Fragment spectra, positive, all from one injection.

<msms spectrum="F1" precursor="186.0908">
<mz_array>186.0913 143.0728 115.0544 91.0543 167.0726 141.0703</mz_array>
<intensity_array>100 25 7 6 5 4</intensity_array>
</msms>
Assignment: Likely formula C12H11NO ([M+H]+, ion C12H12NO+). Elutes at 3.9 min.
Annotated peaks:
  91.0543 C7H7+ (C5H5NO lost)
  115.0544 C9H7+ (C3H5NO lost)
  141.0703 C11H9+ (CH3NO lost)
  143.0728 C10H9N+•
  167.0726 C12H9N+•
  186.0913 C12H12NO+ (precursor)

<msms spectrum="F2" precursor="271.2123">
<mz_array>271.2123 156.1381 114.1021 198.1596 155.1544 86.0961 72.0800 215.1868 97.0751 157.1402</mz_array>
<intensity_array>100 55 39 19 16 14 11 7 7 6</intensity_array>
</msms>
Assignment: Likely formula C13H26N4O2 ([M+H]+, ion C13H27N4O2+). Elutes at 3.9 min.
Annotated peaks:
  72.0800 C4H10N+ (C9H17N3O2 lost)
  86.0961 C5H12N+ (C8H15N3O2 lost)
  97.0751 C5H9N2+ (C8H18N2O2 lost)
  114.1021 C5H12N3+ (C8H15NO2 lost)
  155.1544 C9H19N2+ (C4H8N2O2 lost)
  156.1381 C9H18NO+ (C4H9N3O lost)
  198.1596 C10H20N3O+ (C3H7NO lost)
  215.1868 C10H23N4O+ (C3H4O lost)
  271.2123 C13H27N4O2+ (precursor)

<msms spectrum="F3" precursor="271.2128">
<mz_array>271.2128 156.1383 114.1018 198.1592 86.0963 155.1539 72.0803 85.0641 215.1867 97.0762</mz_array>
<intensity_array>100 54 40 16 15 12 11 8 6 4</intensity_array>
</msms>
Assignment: Likely formula C13H26N4O2 ([M+H]+, ion C13H27N4O2+). Elutes at 4.0 min.
Annotated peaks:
  72.0803 C4H10N+ (C9H17N3O2 lost)
  85.0641 C5H9O+ (C8H18N4O lost)
  86.0963 C5H12N+ (C8H15N3O2 lost)
  97.0762 C5H9N2+ (C8H18N2O2 lost)
  114.1018 C5H12N3+ (C8H15NO2 lost)
  155.1539 C9H19N2+ (C4H8N2O2 lost)
  156.1383 C9H18NO+ (C4H9N3O lost)
  198.1592 C10H20N3O+ (C3H7NO lost)
  215.1867 C10H23N4O+ (C3H4O lost)
  271.2128 C13H27N4O2+ (precursor)

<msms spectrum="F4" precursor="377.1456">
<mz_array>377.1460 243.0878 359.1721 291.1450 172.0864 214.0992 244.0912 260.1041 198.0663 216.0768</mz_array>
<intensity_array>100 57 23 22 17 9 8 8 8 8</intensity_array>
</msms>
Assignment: [M+H]+ of C17H20N4O6, probably Riboflavin, Cc1cc2nc3c(=O)[nH]c(=O)nc-3n(CC(O)C(O)C(O)CO)c2cc1C. Likely class: Pteridines and derivatives. Elutes at 4.0 min.
Annotated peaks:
  172.0864 C10H10N3+
  198.0663 C11H8N3O+ (C6H13NO5 lost)
  214.0992 C14H14O2+•
  216.0768 C11H10N3O2+ (C6H11NO4 lost)
  243.0878 C12H11N4O2+ (C5H10O4 lost)
  291.1450 C14H19N4O3+ (C3H2O3 lost)
  377.1460 C17H21N4O6+ (precursor)
Structure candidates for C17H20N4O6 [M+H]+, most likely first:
  0.87 Riboflavin, Cc1cc2nc3c(=O)[nH]c(=O)nc-3n(CC(O)C(O)C(O)CO)c2cc1C
  0.03 Cc1cc2nc(-c3nnco3)c(=O)n(CC(O)C(O)C(O)CO)c2cc1C
  0.10 none of these

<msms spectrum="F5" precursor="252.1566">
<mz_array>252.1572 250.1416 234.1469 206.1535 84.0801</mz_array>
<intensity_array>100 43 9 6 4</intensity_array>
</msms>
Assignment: Best ion formula, uncertain: C12H23NNaO3+. Elutes at 4.9 min.

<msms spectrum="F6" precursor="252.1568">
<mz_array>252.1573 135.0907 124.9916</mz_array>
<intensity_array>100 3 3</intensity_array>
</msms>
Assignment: Best ion formula, uncertain: C12H23NNaO3+. A better scan would help confirm this. Elutes at 5.1 min.

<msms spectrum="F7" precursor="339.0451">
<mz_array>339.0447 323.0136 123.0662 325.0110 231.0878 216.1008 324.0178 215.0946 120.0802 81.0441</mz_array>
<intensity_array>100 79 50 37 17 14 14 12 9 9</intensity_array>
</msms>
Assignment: [M+H]+ of C13H15BrN4O2, probably Brodimoprim, COc1cc(Cc2cnc(N)nc2N)cc(OC)c1Br. Likely class: Phenol ethers. Elutes at 5.1 min.
Annotated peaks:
  81.0441 C4H5N2+
  120.0802 C8H10N+
  123.0662 C5H7N4+
  231.0878 C11H11N4O2+ (C2H5Br lost)
  323.0136 C12H12BrN4O2+ (CH4 lost)
  339.0447 C13H16BrN4O2+ (precursor)
Structure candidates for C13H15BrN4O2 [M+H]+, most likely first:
  0.78 Brodimoprim, COc1cc(Cc2cnc(N)nc2N)cc(OC)c1Br
  0.12 COc1cc(Cc2cnc(N)nc2N)cc(Br)c1OC
  0.10 none of these

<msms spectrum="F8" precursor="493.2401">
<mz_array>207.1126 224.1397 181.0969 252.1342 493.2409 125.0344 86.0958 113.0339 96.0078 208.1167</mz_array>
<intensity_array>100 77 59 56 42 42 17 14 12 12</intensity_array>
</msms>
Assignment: Best ion formula, uncertain: C22H33N6O7+. Elutes at 5.2 min.
Annotated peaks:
  86.0958 C5H12N+
  96.0078 C4H2NO2+
  113.0339 C4H5N2O2+
  125.0344 C5H5N2O2+
  181.0969 C9H13N2O2+
  207.1126 C11H15N2O2+
  224.1397 C11H18N3O2+
  252.1342 C12H18N3O3+
  493.2409 C22H33N6O7+ (precursor)

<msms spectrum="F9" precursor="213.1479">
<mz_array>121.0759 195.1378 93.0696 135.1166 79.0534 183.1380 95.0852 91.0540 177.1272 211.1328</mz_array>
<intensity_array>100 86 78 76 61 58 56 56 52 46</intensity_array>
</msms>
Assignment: Likely formula C12H20O3 ([M+H]+, ion C12H21O3+). Elutes at 5.5 min.
Annotated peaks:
  79.0534 C6H7+ (C6H14O3 lost)
  91.0540 C7H7+ (C5H14O3 lost)
  93.0696 C7H9+ (C5H12O3 lost)
  95.0852 C7H11+ (C5H10O3 lost)
  135.1166 C10H15+ (C2H6O3 lost)
  177.1272 C12H17O+ (2 H2O lost)
  183.1380 C11H19O2+ (CH2O lost)
  195.1378 C12H19O2+ (H2O lost)

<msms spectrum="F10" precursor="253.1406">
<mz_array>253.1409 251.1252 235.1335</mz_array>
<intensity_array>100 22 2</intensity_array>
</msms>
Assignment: Best ion formula, uncertain: C12H22NaO4+. Elutes at 5.5 min.

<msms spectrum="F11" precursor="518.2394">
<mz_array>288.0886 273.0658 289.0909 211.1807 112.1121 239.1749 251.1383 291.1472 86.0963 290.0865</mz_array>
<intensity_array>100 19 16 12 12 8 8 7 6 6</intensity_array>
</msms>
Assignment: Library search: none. Formula: undetermined. By mass alone: 112.1121 C7H14N+, 86.0963 C5H12N+. Elutes at 5.7 min.

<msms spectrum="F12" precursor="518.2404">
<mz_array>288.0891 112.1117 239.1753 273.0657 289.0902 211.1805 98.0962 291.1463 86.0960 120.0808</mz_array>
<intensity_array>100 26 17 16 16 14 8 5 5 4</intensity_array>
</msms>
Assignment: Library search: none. Formula: undetermined. By mass alone: 112.1117 C7H14N+, 98.0962 C6H12N+. Elutes at 5.7 min.

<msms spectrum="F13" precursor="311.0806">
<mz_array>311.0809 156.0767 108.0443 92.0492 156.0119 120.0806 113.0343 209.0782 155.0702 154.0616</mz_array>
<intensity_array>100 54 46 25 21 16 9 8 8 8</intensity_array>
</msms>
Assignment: [M+H]+ of C12H14N4O4S, probably Sulfadimethoxine, COc1cc(NS(=O)(=O)c2ccc(N)cc2)nc(OC)n1. Likely class: Benzene and substituted derivatives. Elutes at 5.7 min.
Annotated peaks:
  92.0492 C6H6N+
  108.0443 C6H6NO+
  113.0343 C4H5N2O2+ (C8H10N2O2S lost)
  120.0806 C8H10N+ (C4H5N3O4S lost)
  154.0616 C6H8N3O2+ (C6H7NO2S lost)
  155.0702 C8H11O3+ (C4H4N4OS lost)
  156.0119 C6H6NO2S+ (C6H9N3O2 lost)
  156.0767 C6H10N3O2+ (C6H5NO2S lost)
  209.0782 C9H11N3O3+•
  311.0809 C12H15N4O4S+ (precursor)
Structure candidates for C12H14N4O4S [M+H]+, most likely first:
  0.76 Sulfadimethoxine, COc1cc(NS(=O)(=O)c2ccc(N)cc2)nc(OC)n1
  0.09 sulphamoprine, COc1cc(OC)nc(NS(=O)(=O)c2ccc(N)cc2)n1
  0.05 Sulfadoxine, COc1ncnc(NS(=O)(=O)c2ccc(N)cc2)c1OC
  0.10 none of these

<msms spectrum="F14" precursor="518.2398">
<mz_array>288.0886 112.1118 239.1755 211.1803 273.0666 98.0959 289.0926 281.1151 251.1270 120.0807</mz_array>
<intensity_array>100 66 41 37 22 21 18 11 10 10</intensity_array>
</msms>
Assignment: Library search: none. Formula: undetermined. By mass alone: 120.0807 C8H10N+, 112.1118 C7H14N+, 98.0959 C6H12N+. Elutes at 5.8 min.

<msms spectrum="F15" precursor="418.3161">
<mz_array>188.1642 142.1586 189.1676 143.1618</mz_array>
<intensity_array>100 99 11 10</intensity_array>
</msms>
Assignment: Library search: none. Ranked ion formulas (unconfirmed): C22H44NO6+, score 0.68. Assuming C22H44NO6+: peaks explained: 188.1642 C10H22NO2+, 142.1586 C9H20N+. Elutes at 5.9 min.

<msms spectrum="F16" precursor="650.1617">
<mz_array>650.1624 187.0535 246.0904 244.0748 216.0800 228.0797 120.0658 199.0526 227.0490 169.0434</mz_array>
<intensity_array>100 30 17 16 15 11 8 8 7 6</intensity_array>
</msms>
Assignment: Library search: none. Formula: undetermined. By mass alone: 120.0658 C4H10NO3+. Elutes at 6.2 min.

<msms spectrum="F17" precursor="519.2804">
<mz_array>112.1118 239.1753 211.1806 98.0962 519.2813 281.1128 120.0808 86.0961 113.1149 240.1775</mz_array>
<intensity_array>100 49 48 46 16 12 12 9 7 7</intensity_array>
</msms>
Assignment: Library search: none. Formula: undetermined. By mass alone: 120.0808 C8H10N+, 112.1118 C7H14N+, 98.0962 C6H12N+, 86.0961 C5H12N+. Elutes at 6.3 min.

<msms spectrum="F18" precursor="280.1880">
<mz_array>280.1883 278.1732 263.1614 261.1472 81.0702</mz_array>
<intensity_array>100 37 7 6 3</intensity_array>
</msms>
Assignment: Best ion formula, uncertain: C14H27NNaO3+. Elutes at 6.4 min.

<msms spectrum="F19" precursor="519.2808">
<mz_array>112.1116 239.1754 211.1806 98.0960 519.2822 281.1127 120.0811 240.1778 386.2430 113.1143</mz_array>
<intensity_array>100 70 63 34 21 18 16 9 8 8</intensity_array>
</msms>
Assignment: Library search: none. Ranked ion formulas (unconfirmed): C26H39N4O7+, score 0.18. By mass alone: 120.0811 C8H10N+, 112.1116 C7H14N+, 98.0960 C6H12N+. Commonly read as 120.0811 (phenylalanine immonium), though other structures fit. Elutes at 6.4 min.

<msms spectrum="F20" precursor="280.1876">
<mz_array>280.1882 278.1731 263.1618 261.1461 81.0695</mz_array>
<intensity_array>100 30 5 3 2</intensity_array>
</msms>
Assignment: Best ion formula, uncertain: C14H27NNaO3+. Elutes at 6.4 min.

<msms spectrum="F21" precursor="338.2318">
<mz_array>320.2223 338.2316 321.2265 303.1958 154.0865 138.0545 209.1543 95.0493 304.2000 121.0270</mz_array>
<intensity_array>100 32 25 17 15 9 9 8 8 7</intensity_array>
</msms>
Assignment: Likely formula C19H31NO4 ([M+H]+, ion C19H32NO4+). Elutes at 6.4 min.
Annotated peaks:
  95.0493 C6H7O+
  138.0545 C7H8NO2+
  154.0865 C8H12NO2+ (C11H20O2 lost)
  303.1958 C19H27O3+ (H2O + NH3 lost)
  320.2223 C19H30NO3+ (H2O lost)
  338.2316 C19H32NO4+ (precursor)

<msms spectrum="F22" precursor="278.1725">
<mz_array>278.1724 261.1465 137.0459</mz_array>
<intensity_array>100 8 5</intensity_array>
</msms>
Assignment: Likely formula C14H25NO3 ([M+Na]+, ion C14H25NNaO3+). A better scan would help confirm this. Elutes at 6.5 min.
Annotated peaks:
  261.1465 C14H22NaO3+ (NH3 lost)
  278.1724 C14H25NNaO3+ (precursor)
Structure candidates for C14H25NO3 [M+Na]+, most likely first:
  0.09 11-(prop-2-enoylamino)undecanoic acid, C=CC(=O)NCCCCCCCCCCC(=O)O
  0.04 5-amino-2-(1-oxaspiro[4.4]nonan-2-ylmethyl)pentanoic acid, NCCCC(CC1CCC2(CCCC2)O1)C(=O)O
  0.03 4-amino-2-(1-oxaspiro[4.5]decan-2-ylmethyl)butanoic acid, NCCC(CC1CCC2(CCCCC2)O1)C(=O)O
  0.84 none of these

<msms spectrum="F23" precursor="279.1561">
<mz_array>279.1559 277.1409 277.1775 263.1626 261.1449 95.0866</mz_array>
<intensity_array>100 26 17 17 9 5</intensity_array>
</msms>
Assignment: The ion is C14H24NaO4+. A better scan would help confirm this. Elutes at 6.6 min.

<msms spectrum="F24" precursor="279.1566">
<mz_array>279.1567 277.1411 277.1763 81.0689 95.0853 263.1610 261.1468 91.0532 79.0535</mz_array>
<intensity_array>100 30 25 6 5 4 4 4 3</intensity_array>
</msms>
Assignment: Likely formula C14H24O4 ([M+Na]+, ion C14H24NaO4+). Elutes at 6.7 min.

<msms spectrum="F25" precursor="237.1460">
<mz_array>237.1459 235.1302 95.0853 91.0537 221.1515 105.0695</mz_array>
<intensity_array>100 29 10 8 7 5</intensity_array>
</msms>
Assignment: Likely formula C12H22O3 ([M+Na]+, ion C12H22NaO3+). Elutes at 6.7 min.

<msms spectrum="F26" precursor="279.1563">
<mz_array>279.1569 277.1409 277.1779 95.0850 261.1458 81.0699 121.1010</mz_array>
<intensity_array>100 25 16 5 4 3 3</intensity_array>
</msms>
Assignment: The ion is C14H24NaO4+. A better scan would help confirm this. Elutes at 6.8 min.

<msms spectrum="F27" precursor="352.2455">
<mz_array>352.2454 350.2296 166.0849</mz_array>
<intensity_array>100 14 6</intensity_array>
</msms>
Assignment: The ion is C18H35NNaO4+. This ion alone may not settle the call. Elutes at 6.8 min.

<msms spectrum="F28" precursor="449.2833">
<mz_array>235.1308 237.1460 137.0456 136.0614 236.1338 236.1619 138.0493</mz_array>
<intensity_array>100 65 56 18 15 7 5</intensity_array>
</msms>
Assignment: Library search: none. Formula: undetermined. By mass alone: 137.0456 C5H5N4O+, 136.0614 C5H6N5+. Commonly read as 136.0614 (protonated adenine), though other structures fit. Elutes at 6.9 min.

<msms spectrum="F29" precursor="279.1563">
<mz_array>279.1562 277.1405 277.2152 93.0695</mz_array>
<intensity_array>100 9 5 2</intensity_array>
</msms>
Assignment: Best ion formula, uncertain: C14H24NaO4+. Elutes at 7.0 min.

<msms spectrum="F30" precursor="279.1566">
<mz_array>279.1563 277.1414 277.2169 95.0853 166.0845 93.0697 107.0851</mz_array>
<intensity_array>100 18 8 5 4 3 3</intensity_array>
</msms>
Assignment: Likely formula C14H24O4 ([M+Na]+, ion C14H24NaO4+). Elutes at 7.0 min.

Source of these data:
Instrument: impact II
Method: positive mode, impact II
Run type: blank
Dataset: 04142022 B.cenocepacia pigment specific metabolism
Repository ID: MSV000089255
